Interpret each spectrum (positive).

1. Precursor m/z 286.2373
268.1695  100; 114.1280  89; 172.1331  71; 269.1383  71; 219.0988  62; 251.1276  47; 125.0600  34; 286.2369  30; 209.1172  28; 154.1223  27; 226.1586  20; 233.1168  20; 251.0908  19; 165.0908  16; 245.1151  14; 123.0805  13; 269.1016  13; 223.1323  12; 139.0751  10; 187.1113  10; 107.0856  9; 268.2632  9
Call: Ion formula C16H32NO3+; adduct and structure open. This scan alone may not settle the call. Retention time: 5.0 min.

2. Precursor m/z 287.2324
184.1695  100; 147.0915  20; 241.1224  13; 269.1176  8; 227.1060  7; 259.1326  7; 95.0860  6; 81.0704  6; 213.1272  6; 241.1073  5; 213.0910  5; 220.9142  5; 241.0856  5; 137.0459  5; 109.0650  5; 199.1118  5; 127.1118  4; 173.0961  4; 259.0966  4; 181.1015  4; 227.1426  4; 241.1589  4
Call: Small ions: 95.0860 C7H11+, 81.0704 C6H9+. Formula candidates: C15H31N2O3+ (41% of fragment height). Retention time: 5.0 min.

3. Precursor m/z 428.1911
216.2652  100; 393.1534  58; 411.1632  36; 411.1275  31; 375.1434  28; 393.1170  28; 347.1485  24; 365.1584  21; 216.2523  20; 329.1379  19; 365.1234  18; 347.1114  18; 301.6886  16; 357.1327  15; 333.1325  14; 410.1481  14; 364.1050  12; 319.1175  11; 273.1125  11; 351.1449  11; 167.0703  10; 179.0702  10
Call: C20H30NO9+; most likely C20H26O9 as [M+NH4]+. No structure assigned. Retention time: 5.0 min.

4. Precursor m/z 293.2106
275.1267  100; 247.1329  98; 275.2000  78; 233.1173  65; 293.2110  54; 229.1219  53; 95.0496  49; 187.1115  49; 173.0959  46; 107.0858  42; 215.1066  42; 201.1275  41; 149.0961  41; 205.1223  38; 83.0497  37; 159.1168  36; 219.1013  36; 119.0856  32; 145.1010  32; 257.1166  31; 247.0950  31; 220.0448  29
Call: Neutral losses: H2O to 275.2000. Small ions: 159.1168 C12H15+, 149.0961 C10H13O+, 145.1010 C11H13+, 119.0856 C9H11+, 107.0858 C8H11+, 95.0496 C6H7O+, 83.0497 C5H7O+. Retention time: 5.2 min.

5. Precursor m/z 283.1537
139.0753  100 C8H11O2+; 216.7663  39; 265.1430  37 C15H21O4+ (loss of H2O); 283.1535  33 C15H23O5+ (precursor); 109.0651  26 C7H9O+; 237.1120  24 C13H17O4+ (loss of C2H6O); 265.1078  24; 247.1328  21 C15H19O3+ (loss of 2 H2O); 205.0858  19 C12H13O3+ (loss of C3H10O2); 223.0965  18 C12H15O4+ (loss of C3H8O); 191.1067  18 C12H15O2+ (loss of C3H8O3); 177.0909  18 C11H13O2+; 97.0652  18 C6H9O+; 219.1013  15 C13H15O3+ (loss of C2H8O2); 111.0806  14 C7H11O+; 251.0899  13; 161.0958  13 C11H13O+; 121.1013  13 C9H13+; 219.1379  12 C14H19O2+ (loss of CH2O2 + H2O); 81.0704  12 C6H9+; 163.0753  12 C10H11O2+; 233.1170  12 C14H17O3+ (loss of CH6O2)
Call: C15H23O5+; most likely C15H22O5 as [M+H]+. No structure assigned. Confidence 0.73. Retention time: 5.2 min.
Ranked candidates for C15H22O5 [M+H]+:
  artemisinin, CC1CCC2C(C)C(=O)OC3OC4(C)CCC1C32OO4 (0.08)
  Mitibetaimol E, CC1(C)C=CC(=O)C2(C)OC2C(O)CC2(C)OC2C1O (0.06)
  CC1CCC2CC(=O)OC3(C)OC4(C)CCC1C23OO4 (0.05)
  none of these (0.81)

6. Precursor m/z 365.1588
365.1597  100 C19H25O7+ (precursor); 347.1475  70; 301.1431  53 C18H21O4+ (loss of CH2O2 + H2O); 319.1525  43; 347.1107  37; 329.1376  35; 273.1479  27; 273.1115  27; 319.1171  25 C17H19O6+ (loss of C2H6O); 241.1226  24 C16H17O2+; 255.1382  23 C17H19O2+; 301.1071  23 C17H17O5+ (loss of C2H8O2); 287.1274  22 C17H19O4+ (loss of C2H6O3); 259.1330  22 C16H19O3+; 347.1834  21; 305.1372  21; 245.1167  20 C15H17O3+; 229.1223  20 C15H17O2+; 220.9131  20; 227.1065  19 C15H15O2+; 259.0967  18 C15H15O4+; 283.1327  18 C18H19O3+ (loss of CH6O4)
Call: C19H25O7+; most likely C19H24O7 as [M+H]+. No structure assigned. Confidence 0.94. Retention time: 5.2 min.

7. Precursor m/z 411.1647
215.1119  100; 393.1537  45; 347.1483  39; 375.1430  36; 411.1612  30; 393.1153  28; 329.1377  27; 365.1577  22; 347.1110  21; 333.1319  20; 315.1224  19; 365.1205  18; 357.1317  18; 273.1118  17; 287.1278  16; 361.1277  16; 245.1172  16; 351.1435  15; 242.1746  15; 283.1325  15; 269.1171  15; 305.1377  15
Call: C20H27O9+; most likely C20H26O9 as [M+H]+. No structure assigned. Retention time: 5.4 min.

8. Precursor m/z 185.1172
167.1066  100 C10H15O2+ (loss of H2O); 71.0498  87 C4H7O+; 121.1014  63 C9H13+ (loss of CH2O2 + H2O); 139.1117  50 C9H15O+ (loss of CH2O2); 79.0548  41 C6H7+; 97.0652  28 C6H9O+ (loss of C4H8O2); 125.0599  26 C7H9O2+ (loss of C3H8O); 149.0961  23 C10H13O+ (loss of 2 H2O); 185.1173  21 C10H17O3+ (precursor); 111.0444  20 C6H7O2+ (loss of C4H10O); 93.0704  16 C7H9+ (loss of C3H8O3); 107.0859  14 C8H11+ (loss of C2H6O3); 125.0962  8 C8H13O+ (loss of C2H4O2); 111.0807  8 C7H11O+ (loss of C3H6O2); 117.9800  7; 69.0706  7 C5H9+; 153.0547  7; 144.1384  6; 81.0705  6 C6H9+; 84.9603  5; 157.1011  5; 95.0860  4 C7H11+ (loss of C3H6O3)
Call: C10H17O3+; most likely C10H16O3 as [M+H]+. No structure assigned. Confidence 0.83. Retention time: 5.4 min.

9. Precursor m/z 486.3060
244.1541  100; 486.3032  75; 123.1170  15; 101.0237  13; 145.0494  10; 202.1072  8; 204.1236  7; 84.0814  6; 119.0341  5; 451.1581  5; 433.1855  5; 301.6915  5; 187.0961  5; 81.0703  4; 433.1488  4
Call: Formula candidates: C25H44NO8+ (63% of fragment height). Assuming C25H44NO8+: fragment formulas: 244.1541 C12H22NO4+, 204.1236 C9H18NO4+, 202.1072 C9H16NO4+, 187.0961 C9H15O4+, 145.0494 C6H9O4+, 123.1170 C9H15+, 119.0341 C4H7O4+, 101.0237 C4H5O3+, 81.0703 C6H9+. Retention time: 5.6 min.

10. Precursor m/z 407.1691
407.1690  100 C21H27O8+ (precursor); 389.1592  70 C21H25O7+ (loss of H2O); 343.1535  39 C20H23O5+ (loss of CH2O2 + H2O); 361.1637  39; 371.1486  31 C21H23O6+ (loss of 2 H2O); 283.1326  24 C18H19O3+; 361.1267  23; 315.1588  22 C19H23O4+ (loss of C2H4O4); 301.1437  22 C18H21O4+; 389.1240  22; 329.1376  20; 389.1952  20; 343.1176  19 C19H19O6+ (loss of C2H8O2); 325.1445  18 C20H21O4+ (loss of CH6O4); 347.1485  17 C19H23O6+ (loss of C2H4O2); 287.1276  17 C17H19O4+; 297.1483  16 C19H21O3+; 315.1223  15 C18H19O5+ (loss of C3H8O3); 371.1118  15; 241.1222  15 C16H17O2+; 343.1907  14; 227.1068  14 C15H15O2+
Call: C21H27O8+; most likely C21H26O8 as [M+H]+. No structure assigned. Confidence 0.83. Retention time: 5.6 min.

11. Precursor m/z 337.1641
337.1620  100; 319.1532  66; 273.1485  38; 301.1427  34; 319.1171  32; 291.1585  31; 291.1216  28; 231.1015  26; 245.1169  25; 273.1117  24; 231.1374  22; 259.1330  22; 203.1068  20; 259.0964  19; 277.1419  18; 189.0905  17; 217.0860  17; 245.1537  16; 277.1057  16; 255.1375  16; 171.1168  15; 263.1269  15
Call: Neutral losses: H2O to 319.1532, 2 H2O to 301.1427, CH2O2 to 291.1585, CH2O2 + H2O to 273.1485. Small ions: 171.1168 C13H15+. Retention time: 5.7 min.

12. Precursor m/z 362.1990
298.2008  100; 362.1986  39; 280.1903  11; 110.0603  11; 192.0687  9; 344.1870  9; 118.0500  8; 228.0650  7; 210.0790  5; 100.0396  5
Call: Small ions: 118.0500 C4H8NO3+, 110.0603 C6H8NO+. Formula candidates: C17H32NO5S+ (62% of fragment height). Retention time: 5.8 min.

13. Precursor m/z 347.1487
331.1531  100; 303.1586  68 C18H23O4+ (loss of CO2); 285.1482  56 C18H21O3+ (loss of CH2O3); 313.1426  48; 331.1168  42; 257.1533  38 C17H21O2+ (loss of C2H2O4); 243.1380  35 C16H19O2+; 331.1884  34; 303.1217  33; 257.1169  32 C16H17O3+ (loss of C3H6O3); 229.1222  32 C15H17O2+; 289.1429  32 C17H21O4+ (loss of C2H2O2); 215.1068  28 C14H15O2+; 275.1274  27 C16H19O4+ (loss of C3H4O2); 271.1326  26 C17H19O3+ (loss of C2H4O3); 135.0805  23 C9H11O+; 161.0962  23 C11H13O+; 267.1378  22 C18H19O2+ (loss of CH4O4); 285.1116  22 C17H17O4+ (loss of C2H6O2); 123.0806  22 C8H11O+; 187.1115  21 C13H15O+; 203.1064  21 C13H15O2+
Call: Ion formula C19H23O6+; adduct and structure open. Confidence 0.95. Retention time: 6.0 min.

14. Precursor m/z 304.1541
281.1382  100; 263.1263  90; 304.1532  79 C17H22NO4+ (precursor); 217.1222  78 C14H17O2+ (loss of C3H5NO2); 151.0753  40 C9H11O2+; 235.1328  38 C14H19O3+ (loss of C3H3NO); 115.0756  26 C6H11O2+; 287.1484  23; 205.0857  23 C12H13O3+ (loss of C5H9NO); 220.9106  23; 237.1114  22; 177.0910  20 C11H13O2+; 121.0651  17 C8H9O+; 135.0803  15 C9H11O+; 193.1222  14 C12H17O2+; 182.1173  13 C10H16NO2+; 189.1273  12 C13H17O+; 115.0391  11 C5H7O3+; 269.1379  11; 286.2743  10; 136.0616  10; 139.0752  9 C8H11O2+
Call: Ion formula probably C17H22NO4+. This scan alone may not settle the call. Confidence 0.80. Retention time: 6.1 min.

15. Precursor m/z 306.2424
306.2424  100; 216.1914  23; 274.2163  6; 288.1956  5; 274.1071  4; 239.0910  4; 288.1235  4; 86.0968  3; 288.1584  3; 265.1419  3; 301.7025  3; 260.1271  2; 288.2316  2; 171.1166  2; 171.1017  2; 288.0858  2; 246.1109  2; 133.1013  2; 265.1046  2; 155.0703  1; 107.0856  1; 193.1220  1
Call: Neutral losses: H2O to 288.2316, CH4O to 274.2163. Small ions: 133.1013 C10H13+, 107.0856 C8H11+, 86.0968 C5H12N+. Retention time: 6.2 min.

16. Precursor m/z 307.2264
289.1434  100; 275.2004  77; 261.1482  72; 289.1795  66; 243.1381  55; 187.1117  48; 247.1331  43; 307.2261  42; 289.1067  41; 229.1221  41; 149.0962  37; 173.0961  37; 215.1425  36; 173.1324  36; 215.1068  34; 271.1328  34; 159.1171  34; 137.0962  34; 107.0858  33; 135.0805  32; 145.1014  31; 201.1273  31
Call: Ion formula probably C19H31O3+. Retention time: 6.2 min.

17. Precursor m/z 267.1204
267.1204  100 C12H20NaO5+ (precursor); 249.1481  14; 215.1299  13; 209.1172  10 C12H17O3+ (loss of H3NaO2); 215.1431  9; 183.1016  9 C10H15O3+ (loss of C2H5NaO2); 207.1014  9 C12H15O3+ (loss of H5NaO2); 221.1172  7; 231.1380  7; 111.0443  7 C6H7O2+; 165.0911  6 C10H13O2+; 207.1381  6; 249.1119  5; 189.1271  5; 191.1064  5 C12H15O2+ (loss of H5NaO3); 175.1116  5 C12H15O+ (loss of H5NaO4); 109.1014  5 C8H13+; 137.0961  5 C9H13O+; 161.0959  5 C11H13O+; 189.0910  5 C12H13O2+ (loss of H7NaO3); 179.1063  5 C11H15O2+ (loss of CH5NaO3); 123.0804  4 C8H11O+
Call: C12H20NaO5+; most likely C12H20O5 as [M+Na]+. No structure assigned. This ion alone may not settle the call. Confidence 0.83. Retention time: 6.3 min.

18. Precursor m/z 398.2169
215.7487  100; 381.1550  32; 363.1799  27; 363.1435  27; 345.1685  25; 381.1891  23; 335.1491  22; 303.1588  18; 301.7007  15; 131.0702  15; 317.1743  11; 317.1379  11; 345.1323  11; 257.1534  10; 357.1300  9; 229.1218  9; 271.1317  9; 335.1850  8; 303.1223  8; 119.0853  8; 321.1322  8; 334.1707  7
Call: C20H32NO7+; most likely C20H28O7 as [M+NH4]+. No structure assigned. Some main peaks are unassigned, so the spectrum may be mixed. Retention time: 6.4 min.

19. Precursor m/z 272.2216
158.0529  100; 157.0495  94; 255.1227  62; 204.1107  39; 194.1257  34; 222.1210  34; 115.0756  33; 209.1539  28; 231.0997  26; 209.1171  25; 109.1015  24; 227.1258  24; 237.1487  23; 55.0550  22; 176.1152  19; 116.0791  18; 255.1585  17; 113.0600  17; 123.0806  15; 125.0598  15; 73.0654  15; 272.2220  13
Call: Ion formula probably C15H30NO3+. This spectrum alone may not be enough to confirm it. Some main peaks are unassigned, so the spectrum may be mixed. Retention time: 6.4 min.

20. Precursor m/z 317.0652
317.0653  100 C16H13O7+ (precursor); 302.0417  44 C15H10O7+•; 271.1448  9; 299.1385  7; 217.2522  4; 289.1558  3; 299.1636  2; 271.1678  2
Call: Ion formula C16H13O7+; adduct and structure open. This scan alone may not settle the call. Confidence 0.93. Retention time: 6.5 min.

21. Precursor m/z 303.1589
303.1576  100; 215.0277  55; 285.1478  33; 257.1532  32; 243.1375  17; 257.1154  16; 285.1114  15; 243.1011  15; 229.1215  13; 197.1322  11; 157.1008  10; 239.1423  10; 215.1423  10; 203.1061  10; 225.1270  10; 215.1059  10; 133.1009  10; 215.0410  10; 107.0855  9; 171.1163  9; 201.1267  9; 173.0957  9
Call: Neutral losses: CH2O2 to 257.1532, C2H4O2 to 243.1375, CH2O2 + H2O to 239.1423, C6H10O4 to 157.1008. Small ions: 133.1009 C10H13+, 107.0855 C8H11+. Retention time: 6.5 min.

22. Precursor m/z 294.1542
157.0495  100 C7H9O4+; 203.0913  31 C9H15O5+ (loss of C3H9NO2); 133.0497  7 C5H9O4+
Call: [M+NH4]+ of C12H20O7, probably Triethyl citrate, CCOC(=O)CC(O)(CC(=O)OCC)C(=O)OCC. Class: Carboxylic acids and derivatives. Confidence 0.86. Retention time: 6.5 min.
Ranked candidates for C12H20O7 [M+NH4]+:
  Triethyl citrate, CCOC(=O)CC(O)(CC(=O)OCC)C(=O)OCC (0.86)
  none of these (0.14)

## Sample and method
Organism listed for the study: Synechococcus and Environmental
Acquired on: Q-Exactive HF
Preparation in this study: DOM extracted on PPL solid phase; LC-MS/MS on Q-Exactive HF in positive mode, data-dependent MS2.
Study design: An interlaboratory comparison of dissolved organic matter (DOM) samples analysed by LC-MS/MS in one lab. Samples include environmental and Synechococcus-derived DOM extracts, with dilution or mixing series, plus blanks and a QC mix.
Method: Q-Exactive HF, positive mode, MS2
Title: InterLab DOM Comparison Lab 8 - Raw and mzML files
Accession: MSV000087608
